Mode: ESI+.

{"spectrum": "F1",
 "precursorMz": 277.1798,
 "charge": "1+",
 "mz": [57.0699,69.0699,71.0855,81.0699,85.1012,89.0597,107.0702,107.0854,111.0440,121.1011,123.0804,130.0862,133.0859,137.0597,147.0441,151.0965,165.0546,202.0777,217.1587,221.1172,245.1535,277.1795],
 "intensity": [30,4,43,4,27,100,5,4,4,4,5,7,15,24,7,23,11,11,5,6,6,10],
 "ion": ["C4H9+","C5H9+","C5H11+","C6H9+","C6H13+","","C4H11O3+","","C6H7O2+","","","","","C8H9O2+","C9H7O2+","","C9H9O3+","","C15H21O+","C13H17O3+","C16H21O2+","precursor"]}
Call: Ion C17H25O3+, likely [M+H]+ of C17H24O3; structure open. Retention time: 9.4 min.

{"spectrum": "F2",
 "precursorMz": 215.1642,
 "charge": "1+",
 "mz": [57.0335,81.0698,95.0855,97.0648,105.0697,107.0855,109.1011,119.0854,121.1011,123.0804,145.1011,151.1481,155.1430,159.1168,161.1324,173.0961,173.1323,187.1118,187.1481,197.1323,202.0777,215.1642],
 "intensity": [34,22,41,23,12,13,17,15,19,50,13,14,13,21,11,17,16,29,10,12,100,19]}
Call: Ion C12H23O3+, likely [M+H]+ of C12H22O3; structure open. Retention time: 9.4 min.

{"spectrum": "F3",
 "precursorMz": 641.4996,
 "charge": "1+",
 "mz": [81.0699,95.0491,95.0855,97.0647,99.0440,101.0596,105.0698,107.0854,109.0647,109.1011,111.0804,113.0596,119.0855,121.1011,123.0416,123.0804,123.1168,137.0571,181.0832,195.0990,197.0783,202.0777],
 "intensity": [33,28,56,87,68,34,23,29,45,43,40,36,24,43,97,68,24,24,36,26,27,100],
 "ion": ["C6H9+","C6H7O+","C7H11+","C6H9O+","C5H7O2+","C5H9O2+","C8H9+","C8H11+","C7H9O+","C8H13+","C7H11O+","C6H9O2+","C9H11+","","","","C9H15+","","","","",""]}
Call: Tentative composition C37H69O8+. This scan alone may not settle the call. Retention time: 9.4 min.

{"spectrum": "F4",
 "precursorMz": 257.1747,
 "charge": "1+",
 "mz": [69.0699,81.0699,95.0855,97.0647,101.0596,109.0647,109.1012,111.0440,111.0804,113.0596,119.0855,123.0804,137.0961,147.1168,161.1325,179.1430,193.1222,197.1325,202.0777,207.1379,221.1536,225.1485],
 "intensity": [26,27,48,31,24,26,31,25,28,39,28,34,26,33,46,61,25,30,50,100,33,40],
 "ion": ["C5H9+","C6H9+","C7H11+","C6H9O+","C5H9O2+","C7H9O+","C8H13+","C6H7O2+","C7H11O+","C6H9O2+","C9H11+","","C9H13O+","C11H15+","C12H17+","C12H19O+","C12H17O2+","","","C13H19O2+","C14H21O2+","C13H21O3+"]}
Call: Ion C14H25O4+, likely [M+H]+ of C14H24O4; structure open. Retention time: 9.2 min.

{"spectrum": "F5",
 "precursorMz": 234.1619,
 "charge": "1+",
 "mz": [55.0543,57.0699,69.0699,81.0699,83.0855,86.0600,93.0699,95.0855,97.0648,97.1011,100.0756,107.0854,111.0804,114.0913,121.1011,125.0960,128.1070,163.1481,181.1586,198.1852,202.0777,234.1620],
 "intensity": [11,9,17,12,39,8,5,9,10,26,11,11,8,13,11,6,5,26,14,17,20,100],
 "ion": ["C4H7+","C4H9+","C5H9+","C6H9+","C6H11+","C4H8NO+","C7H9+","C7H11+","C6H9O+","C7H13+","C5H10NO+","C8H11+","C7H11O+","C6H12NO+","","C8H13O+","C7H14NO+","","","C12H24NO+","","precursor"]}
Call: [M+H]+ of C12H24ClNO; a weak lead is 12-chlorododecanamide, NC(=O)CCCCCCCCCCCCl or something close to it. This scan alone may not settle the call. Retention time: 9.2 min.
Possible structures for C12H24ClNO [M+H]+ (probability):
12-chlorododecanamide, NC(=O)CCCCCCCCCCCCl, p=62%
none of these, p=38%

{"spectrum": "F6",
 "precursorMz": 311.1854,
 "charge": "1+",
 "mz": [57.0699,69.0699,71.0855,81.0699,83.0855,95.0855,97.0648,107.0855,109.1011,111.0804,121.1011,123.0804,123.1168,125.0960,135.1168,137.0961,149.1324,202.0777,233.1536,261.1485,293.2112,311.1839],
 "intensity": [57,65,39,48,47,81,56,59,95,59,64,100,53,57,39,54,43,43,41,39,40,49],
 "ion": ["C4H9+","C5H9+","C5H11+","C6H9+","C6H11+","C7H11+","C6H9O+","C8H11+","C8H13+","C7H11O+","","","C9H15+","C8H13O+","C10H15+","C9H13O+","C11H17+","","C15H21O2+","C16H21O3+","","precursor"]}
Call: Ion C17H27O5+, likely [M+H]+ of C17H26O5; structure open. This scan alone may not settle the call. Retention time: 9.2 min.

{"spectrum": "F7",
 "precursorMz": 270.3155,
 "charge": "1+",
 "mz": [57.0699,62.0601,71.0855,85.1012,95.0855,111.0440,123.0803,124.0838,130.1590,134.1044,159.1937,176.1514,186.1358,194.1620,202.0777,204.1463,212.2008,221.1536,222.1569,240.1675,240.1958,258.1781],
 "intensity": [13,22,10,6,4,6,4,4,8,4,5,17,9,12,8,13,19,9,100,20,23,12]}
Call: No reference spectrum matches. Formula: undetermined. Low-mass fragments fit 130.1590 C8H20N+, 85.1012 C6H13+, 71.0855 C5H11+, 62.0601 C2H8NO+, 57.0699 C4H9+. Retention time: 9.1 min.

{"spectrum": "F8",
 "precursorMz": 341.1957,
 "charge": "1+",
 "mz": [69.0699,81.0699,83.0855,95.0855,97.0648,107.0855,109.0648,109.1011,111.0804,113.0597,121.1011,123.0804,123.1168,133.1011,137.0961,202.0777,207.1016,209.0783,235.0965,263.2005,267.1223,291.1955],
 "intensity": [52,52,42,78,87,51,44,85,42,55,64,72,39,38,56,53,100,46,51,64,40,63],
 "ion": ["C5H9+","C6H9+","C6H11+","C7H11+","C6H9O+","C8H11+","C7H9O+","C8H13+","C7H11O+","C6H9O2+","","","C9H15+","C10H13+","C9H13O+","","C12H15O3+","","","C17H27O2+","C14H19O5+",""]}
Call: Tentative composition C18H29O6+. Retention time: 9.4 min.

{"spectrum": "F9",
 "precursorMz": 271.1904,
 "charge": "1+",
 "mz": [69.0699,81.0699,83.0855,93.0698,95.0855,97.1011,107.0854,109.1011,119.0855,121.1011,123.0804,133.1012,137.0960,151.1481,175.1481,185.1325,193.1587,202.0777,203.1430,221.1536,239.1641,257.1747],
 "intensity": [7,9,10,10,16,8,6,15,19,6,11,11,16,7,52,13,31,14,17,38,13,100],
 "ion": ["C5H9+","C6H9+","C6H11+","C7H9+","C7H11+","C7H13+","C8H11+","C8H13+","C9H11+","","","C10H13+","C9H13O+","C11H19+","C13H19+","C14H17+","C13H21O+","","C14H19O+","C14H21O2+","C14H23O3+","C14H25O4+"]}
Call: A weak lead: FA 14:2;O2 methyl ester, C15H26O4, [M+H]+. Retention time: 9.4 min.

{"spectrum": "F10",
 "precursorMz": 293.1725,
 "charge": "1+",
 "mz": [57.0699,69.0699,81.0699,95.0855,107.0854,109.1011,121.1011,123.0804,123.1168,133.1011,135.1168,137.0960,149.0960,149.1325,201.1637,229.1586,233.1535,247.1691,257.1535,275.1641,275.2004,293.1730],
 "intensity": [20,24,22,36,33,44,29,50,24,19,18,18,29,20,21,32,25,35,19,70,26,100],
 "ion": ["C4H9+","C5H9+","C6H9+","C7H11+","C8H11+","C8H13+","","","C9H15+","C10H13+","C10H15+","C9H13O+","C10H13O+","C11H17+","C15H21+","","C15H21O2+","","","","","precursor"]}
Call: Ion C15H26NaO4+, likely [M+Na]+ of C15H26O4; structure open. This scan alone may not settle the call. Retention time: 9.4 min.

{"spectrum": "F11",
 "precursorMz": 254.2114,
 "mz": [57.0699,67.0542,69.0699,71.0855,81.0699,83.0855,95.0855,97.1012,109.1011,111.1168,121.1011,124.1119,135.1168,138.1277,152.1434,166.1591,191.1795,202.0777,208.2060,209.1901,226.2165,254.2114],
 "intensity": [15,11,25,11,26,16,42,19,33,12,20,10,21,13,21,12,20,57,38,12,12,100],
 "ion": ["C4H9+","C5H7+","C5H9+","C5H11+","C6H9+","C6H11+","C7H11+","C7H13+","C8H13+","C8H15+","","C8H14N+","C10H15+","C9H16N+","C10H18N+","C11H20N+","C14H23+","","C14H26N+","C14H25O+","C14H28NO+","precursor"]}
Call: Ion formula C15H28NO2+; adduct and structure open. Retention time: 9.4 min.

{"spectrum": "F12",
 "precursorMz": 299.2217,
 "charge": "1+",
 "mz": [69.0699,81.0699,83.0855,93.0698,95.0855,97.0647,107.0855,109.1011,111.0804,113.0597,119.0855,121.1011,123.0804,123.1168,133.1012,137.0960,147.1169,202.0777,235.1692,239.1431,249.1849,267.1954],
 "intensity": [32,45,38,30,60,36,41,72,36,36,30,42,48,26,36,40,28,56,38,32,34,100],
 "ion": ["C5H9+","C6H9+","C6H11+","C7H9+","C7H11+","C6H9O+","C8H11+","C8H13+","C7H11O+","C6H9O2+","C9H11+","","","C9H15+","C10H13+","C9H13O+","C11H15+","","C15H23O2+","","C16H25O2+","C16H27O3+"]}
Call: Ion C17H31O4+, likely [M+H]+ of C17H30O4; structure open. Retention time: 9.4 min.

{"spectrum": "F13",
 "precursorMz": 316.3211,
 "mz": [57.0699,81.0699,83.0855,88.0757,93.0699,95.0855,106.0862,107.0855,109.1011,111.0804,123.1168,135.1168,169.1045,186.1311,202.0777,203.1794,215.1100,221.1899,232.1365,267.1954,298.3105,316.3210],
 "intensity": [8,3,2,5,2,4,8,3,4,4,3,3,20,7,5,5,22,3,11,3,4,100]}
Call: Ion formula C19H42NO2+; adduct and structure open. Retention time: 9.3 min.

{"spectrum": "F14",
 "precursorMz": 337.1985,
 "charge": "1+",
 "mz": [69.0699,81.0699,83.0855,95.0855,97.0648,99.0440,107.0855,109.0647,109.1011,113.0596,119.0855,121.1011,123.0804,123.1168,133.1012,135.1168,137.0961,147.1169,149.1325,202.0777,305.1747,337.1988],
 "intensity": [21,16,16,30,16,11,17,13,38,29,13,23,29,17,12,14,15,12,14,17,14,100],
 "ion": ["C5H9+","C6H9+","C6H11+","C7H11+","C6H9O+","C5H7O2+","C8H11+","C7H9O+","C8H13+","C6H9O2+","C9H11+","","","C9H15+","C10H13+","C10H15+","C9H13O+","C11H15+","C11H17+","","","precursor"]}
Call: Ion C17H30NaO5+, likely [M+Na]+ of C17H30O5; structure open. This ion alone may not settle the call. Retention time: 9.5 min.

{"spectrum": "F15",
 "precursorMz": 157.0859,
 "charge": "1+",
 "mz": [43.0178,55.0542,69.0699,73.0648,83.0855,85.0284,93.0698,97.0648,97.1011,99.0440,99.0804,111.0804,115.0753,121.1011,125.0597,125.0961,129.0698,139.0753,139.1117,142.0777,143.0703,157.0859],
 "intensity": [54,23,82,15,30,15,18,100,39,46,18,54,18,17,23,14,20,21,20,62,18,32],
 "ion": ["C2H3O+","C4H7+","C5H9+","C4H9O+","C6H11+","C4H5O2+","C7H9+","C6H9O+","","C5H7O2+","C6H11O+","C7H11O+","C6H11O2+","","C7H9O2+","","","C8H11O2+","","","C7H11O3+","precursor"]}
Call: Ion C8H13O3+, likely [M+H]+ of C8H12O3; structure open. Retention time: 9.3 min.

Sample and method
Source given for the study: environmental samples
Preparation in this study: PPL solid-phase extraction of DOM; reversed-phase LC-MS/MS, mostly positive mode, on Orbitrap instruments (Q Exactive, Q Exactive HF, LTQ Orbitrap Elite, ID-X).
Run details: method: laboratory 19; extract: PPL solid-phase extraction; material: marine dissolved organic matter, PPL extract
Data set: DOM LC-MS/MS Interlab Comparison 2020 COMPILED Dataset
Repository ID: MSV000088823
